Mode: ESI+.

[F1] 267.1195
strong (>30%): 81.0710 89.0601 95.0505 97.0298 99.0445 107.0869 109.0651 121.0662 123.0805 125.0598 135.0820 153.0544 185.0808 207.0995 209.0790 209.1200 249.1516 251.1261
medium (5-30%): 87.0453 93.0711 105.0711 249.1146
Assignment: Precursor loses C2H4O2 to 207.0995. By mass alone: 109.0651 C7H9O+, 99.0445 C5H7O2+, 89.0601 C4H9O2+. Possible markers: 89.0601 (polyethylene glycol unit). Elutes at 1.6 min.

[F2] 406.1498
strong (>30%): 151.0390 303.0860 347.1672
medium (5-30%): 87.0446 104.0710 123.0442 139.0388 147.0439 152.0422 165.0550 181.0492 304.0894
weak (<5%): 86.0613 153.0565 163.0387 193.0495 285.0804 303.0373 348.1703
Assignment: Assigned ions: 303.0860 C16H15O6+, 151.0390 C8H7O3+, 139.0388 C7H7O3+, 123.0442 C7H7O2+, 104.0710 C4H10NO2+, 87.0446 C4H7O2+. C20H24NO8+; most likely C20H23NO8 as [M+H]+. No structure assigned. Elutes at 1.6 min.
Chance of each structure for C20H23NO8 [M+H]+: O=C(O)CCCNCc1c(O)cc(O)c2c1OC(c1ccc(O)c(O)c1)C(O)C2 (in silico) 0.14 | none of these 0.86

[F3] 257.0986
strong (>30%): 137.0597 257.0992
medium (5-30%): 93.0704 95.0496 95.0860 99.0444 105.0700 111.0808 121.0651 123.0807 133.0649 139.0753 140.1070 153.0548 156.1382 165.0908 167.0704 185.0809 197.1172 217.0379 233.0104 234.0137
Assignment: By mass alone: 121.0651 C8H9O+, 111.0808 C7H11O+, 105.0700 C8H9+, 99.0444 C5H7O2+, 95.0860 C7H11+, 95.0496 C6H7O+, 93.0704 C7H9+. Elutes at 1.8 min.

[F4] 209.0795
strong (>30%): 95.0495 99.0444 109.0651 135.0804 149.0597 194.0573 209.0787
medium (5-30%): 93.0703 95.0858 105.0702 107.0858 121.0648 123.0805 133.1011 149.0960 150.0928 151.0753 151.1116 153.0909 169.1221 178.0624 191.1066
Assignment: Precursor loses C2H4O2 to 149.0597. By mass alone: 133.1011 C10H13+, 107.0858 C8H11+, 105.0702 C8H9+, 99.0444 C5H7O2+, 95.0858 C7H11+, 95.0495 C6H7O+, 93.0703 C7H9+. Ranked ion formulas (unconfirmed): C11H13O4+ (score 0.34, explains 87%). Elutes at 1.7 min.

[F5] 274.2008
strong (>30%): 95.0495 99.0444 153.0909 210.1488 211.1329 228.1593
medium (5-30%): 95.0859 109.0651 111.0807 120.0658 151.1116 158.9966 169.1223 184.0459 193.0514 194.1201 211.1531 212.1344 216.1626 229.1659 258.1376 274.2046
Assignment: Precursor loses C2H6O to 228.1593. Best ion formula, uncertain: C14H28NO4+. A better scan would help confirm this. Elutes at 1.9 min.

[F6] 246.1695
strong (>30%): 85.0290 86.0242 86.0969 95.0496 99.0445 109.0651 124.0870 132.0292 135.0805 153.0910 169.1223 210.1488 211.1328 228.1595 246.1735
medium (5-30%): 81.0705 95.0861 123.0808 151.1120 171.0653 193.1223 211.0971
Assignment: Precursor loses H2O to 228.1595, H2O + NH3 to 211.1328, 2 H2O to 210.1488. By mass alone: 99.0445 C5H7O2+, 95.0861 C7H11+, 86.0969 C5H12N+, 86.0242 C3H4NO2+, 85.0290 C4H5O2+, 81.0705 C6H9+. Possible markers: 86.0969 (leucine or isoleucine immonium). Elutes at 1.8 min.

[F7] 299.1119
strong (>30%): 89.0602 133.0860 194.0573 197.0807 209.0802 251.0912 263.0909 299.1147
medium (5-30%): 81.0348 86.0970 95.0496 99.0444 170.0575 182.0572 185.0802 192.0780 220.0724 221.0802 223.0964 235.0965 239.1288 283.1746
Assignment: Precursor loses 2 H2O to 263.0909, CH2O2 + H2O to 235.0965. By mass alone: 99.0444 C5H7O2+, 95.0496 C6H7O+, 89.0602 C4H9O2+, 86.0970 C5H12N+. Possible markers: 89.0602 (polyethylene glycol unit), 86.0970 (leucine or isoleucine immonium). Elutes at 1.8 min.

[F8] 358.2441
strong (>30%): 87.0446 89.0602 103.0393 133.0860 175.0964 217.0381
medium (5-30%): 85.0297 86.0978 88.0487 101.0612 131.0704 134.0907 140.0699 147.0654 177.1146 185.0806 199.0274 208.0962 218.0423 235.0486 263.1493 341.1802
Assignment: By mass alone: 103.0393 C4H7O3+, 89.0602 C4H9O2+, 87.0446 C4H7O2+. Possible markers: 89.0602 (polyethylene glycol unit). Elutes at 1.7 min.

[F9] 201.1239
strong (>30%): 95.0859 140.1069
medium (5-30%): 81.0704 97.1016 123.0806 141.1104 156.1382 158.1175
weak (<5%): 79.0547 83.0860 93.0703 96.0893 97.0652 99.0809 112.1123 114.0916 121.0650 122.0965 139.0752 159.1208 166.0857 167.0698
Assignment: Precursor loses HNCO to 158.1175. Best ion formula, uncertain: C9H17N2O3+. The call may need more than this one scan. Elutes at 1.8 min.

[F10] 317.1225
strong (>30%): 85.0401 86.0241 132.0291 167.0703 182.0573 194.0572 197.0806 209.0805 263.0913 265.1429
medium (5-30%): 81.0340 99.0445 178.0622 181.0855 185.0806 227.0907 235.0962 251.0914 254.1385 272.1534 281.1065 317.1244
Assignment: Precursor loses 3 H2O to 263.0913, C5H8O4 to 185.0806. By mass alone: 99.0445 C5H7O2+, 86.0241 C3H4NO2+, 85.0401 C3H5N2O+, 81.0340 C5H5O+. Elutes at 1.9 min.

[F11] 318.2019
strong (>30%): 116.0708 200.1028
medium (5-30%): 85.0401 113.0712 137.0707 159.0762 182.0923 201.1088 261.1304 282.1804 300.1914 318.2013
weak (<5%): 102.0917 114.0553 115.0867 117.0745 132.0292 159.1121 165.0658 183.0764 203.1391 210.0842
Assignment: Precursor loses H2O to 300.1914. Fragment formulas: 200.1028 C8H14N3O3+, 116.0708 C5H10NO2+, 85.0401 C3H5N2O+. Best ion formula, uncertain: C14H28N3O5+. Elutes at 1.7 min.

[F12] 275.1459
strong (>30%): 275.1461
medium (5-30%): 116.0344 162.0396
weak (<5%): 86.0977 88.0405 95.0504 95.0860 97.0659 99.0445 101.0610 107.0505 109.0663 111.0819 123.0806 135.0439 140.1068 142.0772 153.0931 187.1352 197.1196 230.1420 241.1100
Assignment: Best ion formula, uncertain: C11H24NaO6+. This ion alone may not settle the call. Elutes at 1.6 min.

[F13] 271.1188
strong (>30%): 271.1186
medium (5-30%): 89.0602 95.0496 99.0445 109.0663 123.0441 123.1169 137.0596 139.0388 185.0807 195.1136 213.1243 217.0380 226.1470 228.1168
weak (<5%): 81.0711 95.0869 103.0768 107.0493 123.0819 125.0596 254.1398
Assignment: Precursor loses C6H10O5 to 109.0663, C6H8O6 to 95.0869. By mass alone: 123.1169 C9H15+, 99.0445 C5H7O2+, 95.0496 C6H7O+, 89.0602 C4H9O2+. Possible markers: 89.0602 (polyethylene glycol unit). Elutes at 1.6 min.

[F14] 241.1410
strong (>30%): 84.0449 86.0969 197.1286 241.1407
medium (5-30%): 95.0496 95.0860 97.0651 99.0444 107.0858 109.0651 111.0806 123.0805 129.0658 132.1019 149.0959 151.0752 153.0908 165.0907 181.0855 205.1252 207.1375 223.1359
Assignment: By mass alone: 86.0969 C5H12N+. Possible markers: 86.0969 (leucine or isoleucine immonium). Elutes at 1.9 min.

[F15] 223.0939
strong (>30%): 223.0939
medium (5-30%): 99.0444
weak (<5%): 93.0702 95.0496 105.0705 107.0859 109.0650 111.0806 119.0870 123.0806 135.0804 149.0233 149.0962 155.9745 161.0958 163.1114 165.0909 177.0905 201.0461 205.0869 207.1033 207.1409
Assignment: Fragments: 165.0909 C10H13O2+, 149.0962 C10H13O+, 99.0444 C5H7O2+, 95.0496 C6H7O+. Best ion formula, uncertain: C10H16NaO4+. Elutes at 1.6 min.

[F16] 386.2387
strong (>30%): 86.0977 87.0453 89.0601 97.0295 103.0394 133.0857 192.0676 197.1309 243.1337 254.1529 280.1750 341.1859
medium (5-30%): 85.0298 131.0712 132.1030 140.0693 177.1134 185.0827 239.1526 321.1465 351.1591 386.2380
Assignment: By mass alone: 132.1030 C6H14NO2+, 131.0712 C6H11O3+, 103.0394 C4H7O3+, 89.0601 C4H9O2+. Possible markers: 89.0601 (polyethylene glycol unit). Elutes at 1.5 min.

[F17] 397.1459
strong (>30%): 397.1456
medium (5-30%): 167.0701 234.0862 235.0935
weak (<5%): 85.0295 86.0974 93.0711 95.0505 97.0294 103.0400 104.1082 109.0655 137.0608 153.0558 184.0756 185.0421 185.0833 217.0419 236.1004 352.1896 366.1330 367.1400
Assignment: Precursor loses C6H10O5 to 235.0935. Fragment formulas: 235.0935 C11H16NaO4+, 185.0421 C6H10NaO5+, 167.0701 C9H11O3+, 137.0608 C8H9O2+, 109.0655 C7H9O+, 103.0400 C4H7O3+. C17H26NaO9+; most likely C17H26O9 as [M+Na]+. No structure assigned. Elutes at 1.8 min.
Chance of each structure for C17H26O9 [M+Na]+: Dihydrosyringin, COc1cc(CCCO)cc(OC)c1OC1OC(CO)C(O)C(O)C1O 0.25 | none of these 0.75

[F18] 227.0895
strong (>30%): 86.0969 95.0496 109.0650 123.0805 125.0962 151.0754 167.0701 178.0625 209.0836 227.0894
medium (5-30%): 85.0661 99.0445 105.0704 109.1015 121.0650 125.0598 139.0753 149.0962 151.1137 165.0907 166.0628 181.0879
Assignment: By mass alone: 99.0445 C5H7O2+. Elutes at 1.5 min.

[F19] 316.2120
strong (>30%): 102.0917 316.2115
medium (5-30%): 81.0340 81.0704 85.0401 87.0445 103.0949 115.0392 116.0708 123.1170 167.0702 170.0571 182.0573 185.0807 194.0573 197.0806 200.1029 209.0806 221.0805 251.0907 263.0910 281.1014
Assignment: Fragments: 123.1170 C9H15+, 102.0917 C5H12NO+. C16H30NO5+; most likely C16H29NO5 as [M+H]+. No structure assigned. Elutes at 1.8 min.
Chance of each structure for C16H29NO5 [M+H]+: COC(=O)CCC(=O)OCCN1C(C)(C)CC(O)CC1(C)C 0.13 | none of these 0.87

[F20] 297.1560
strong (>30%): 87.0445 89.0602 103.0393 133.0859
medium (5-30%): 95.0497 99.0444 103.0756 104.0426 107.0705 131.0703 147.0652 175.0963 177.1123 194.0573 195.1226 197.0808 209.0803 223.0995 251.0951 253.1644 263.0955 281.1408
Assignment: Likely magnesium adduct ion: MgC17H23NO2+. Elutes at 1.7 min.

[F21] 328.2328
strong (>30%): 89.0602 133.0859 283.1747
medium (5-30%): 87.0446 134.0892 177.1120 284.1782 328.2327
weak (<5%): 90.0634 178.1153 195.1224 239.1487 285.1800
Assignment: Precursor loses C2H7N to 283.1747. Peaks explained: 283.1747 C12H27O7+, 177.1120 C8H17O4+, 133.0859 C6H13O3+, 89.0602 C4H9O2+. Tentatively CCOCCOCCOCCOCCOCCOCCO (C14H30O7, [M+NH4]+). Class: Organooxygen compounds. Elutes at 1.6 min.
Chance of each structure for C14H30O7 [M+NH4]+: CCOCCOCCOCCOCCOCCOCCO 0.62 | none of these 0.38

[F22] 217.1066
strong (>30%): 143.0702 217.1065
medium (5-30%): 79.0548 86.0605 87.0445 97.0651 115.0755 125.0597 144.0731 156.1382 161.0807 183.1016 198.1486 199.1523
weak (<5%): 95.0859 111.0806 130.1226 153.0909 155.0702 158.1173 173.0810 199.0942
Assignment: Peaks explained: 161.0807 C7H13O4+, 143.0702 C7H11O3+, 125.0597 C7H9O2+, 97.0651 C6H9O+. C10H17O5+; most likely C10H16O5 as [M+H]+. No structure assigned. Elutes at 1.9 min.

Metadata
Source given for the study: environmental samples
Acquired on: Q-Exactive
Preparation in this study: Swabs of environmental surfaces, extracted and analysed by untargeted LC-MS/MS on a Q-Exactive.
Material: environmental swab
Setting: human habitat
Dataset: MS Human Habitat Group 2
Tags: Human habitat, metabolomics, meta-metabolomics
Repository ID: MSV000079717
